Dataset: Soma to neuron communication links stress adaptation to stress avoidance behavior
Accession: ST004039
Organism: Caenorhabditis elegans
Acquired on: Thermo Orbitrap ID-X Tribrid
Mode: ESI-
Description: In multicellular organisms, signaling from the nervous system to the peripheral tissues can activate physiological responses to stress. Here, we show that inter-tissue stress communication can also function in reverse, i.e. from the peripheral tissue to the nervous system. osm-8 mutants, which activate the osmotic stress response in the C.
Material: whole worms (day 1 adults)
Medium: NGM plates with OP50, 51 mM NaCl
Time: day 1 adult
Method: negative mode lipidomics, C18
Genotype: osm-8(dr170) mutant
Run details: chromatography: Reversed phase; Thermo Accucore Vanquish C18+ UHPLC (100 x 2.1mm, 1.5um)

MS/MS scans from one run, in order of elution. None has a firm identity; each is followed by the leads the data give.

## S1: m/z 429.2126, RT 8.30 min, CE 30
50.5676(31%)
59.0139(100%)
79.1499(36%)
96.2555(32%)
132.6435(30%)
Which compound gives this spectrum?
Composition C21H33O9-; not identified further. This scan alone may not settle the call. Much of the strong signal is not assigned to this ion. The spectrum may be mixed.

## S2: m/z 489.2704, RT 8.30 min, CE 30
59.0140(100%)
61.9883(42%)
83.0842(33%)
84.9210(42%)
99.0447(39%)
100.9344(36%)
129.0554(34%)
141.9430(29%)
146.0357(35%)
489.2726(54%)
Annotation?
Composition C24H41O10-; not identified further. This scan alone may not settle the call. The spectrum may be mixed.

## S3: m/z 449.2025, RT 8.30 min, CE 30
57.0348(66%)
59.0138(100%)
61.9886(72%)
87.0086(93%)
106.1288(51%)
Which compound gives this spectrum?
Composition C20H33O11-; not identified further. This scan alone may not settle the call.
Fragment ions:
  57.0348 C3H5O-
  59.0138 C2H3O2-
  87.0086 C3H3O3-

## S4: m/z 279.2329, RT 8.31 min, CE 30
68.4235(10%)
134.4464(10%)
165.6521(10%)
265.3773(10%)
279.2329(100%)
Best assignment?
Composition C18H31O2-; not identified further. May be an in-source fragment.

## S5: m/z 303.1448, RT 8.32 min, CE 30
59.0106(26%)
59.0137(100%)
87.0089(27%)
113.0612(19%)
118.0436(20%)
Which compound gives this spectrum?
Ion formula probably C14H23O7-. The spectrum may be mixed.
Fragment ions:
  59.0137 C2H3O2-
  87.0089 C3H3O3-
  113.0612 C6H9O2-

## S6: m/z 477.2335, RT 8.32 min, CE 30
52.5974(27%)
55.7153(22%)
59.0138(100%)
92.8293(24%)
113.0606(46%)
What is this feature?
Composition C22H37O11-; not identified further. This scan alone may not settle the call. The spectrum may be mixed.
Fragment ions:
  59.0138 C2H3O2-
  113.0606 C6H9O2-

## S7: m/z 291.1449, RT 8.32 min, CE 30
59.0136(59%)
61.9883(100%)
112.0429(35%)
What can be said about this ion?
Ion formula probably C13H23O7-. This ion alone may not settle the call. Much of the strong signal is not assigned to this ion.

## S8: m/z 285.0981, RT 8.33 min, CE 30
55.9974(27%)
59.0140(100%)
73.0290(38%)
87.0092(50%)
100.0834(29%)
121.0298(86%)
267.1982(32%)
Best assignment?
Ion formula probably C13H17O7-. This scan alone may not settle the call. The spectrum may be mixed.
Fragment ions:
  59.0140 C2H3O2-
  73.0290 C3H5O2-
  87.0092 C3H3O3-
  121.0298 C7H5O2-
